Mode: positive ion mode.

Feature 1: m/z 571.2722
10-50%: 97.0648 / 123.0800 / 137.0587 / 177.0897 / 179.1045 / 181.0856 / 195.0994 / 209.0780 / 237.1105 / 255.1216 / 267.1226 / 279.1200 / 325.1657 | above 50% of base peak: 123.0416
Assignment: Candidate ion formulas, none certain: C26H44NaO12+ (100% of fragment height). tR 5.9 min.

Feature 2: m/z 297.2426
10-50%: 69.0705 [C5H9+] / 95.0854 [C7H11+] / 97.0642 [C6H9O+] / 107.0875 / 111.0816 [C7H11O+] / 121.1006 / 123.0808 / 135.1186 / 139.1122 [C9H15O+] / 149.1320 [C11H17+] / 151.1484 [C11H19+] | above 50% of base peak: 109.1015 [C8H13+] / 123.1168 / 137.0957
Assignment: C18H33O3+; most likely C18H32O3 as [M+H]+. No structure assigned. Confidence 0.72. tR 6.6 min.

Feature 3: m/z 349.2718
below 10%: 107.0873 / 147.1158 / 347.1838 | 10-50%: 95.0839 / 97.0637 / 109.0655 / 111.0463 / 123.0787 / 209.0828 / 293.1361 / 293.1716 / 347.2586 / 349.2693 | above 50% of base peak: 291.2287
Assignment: Unknown. tR 6.9 min.

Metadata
Instrument: maXis
Run details: run type: blank; method: C18 RP-UHPLC, positive ESI, Bruker maXis Impact HD
Dataset: feeding study
MassIVE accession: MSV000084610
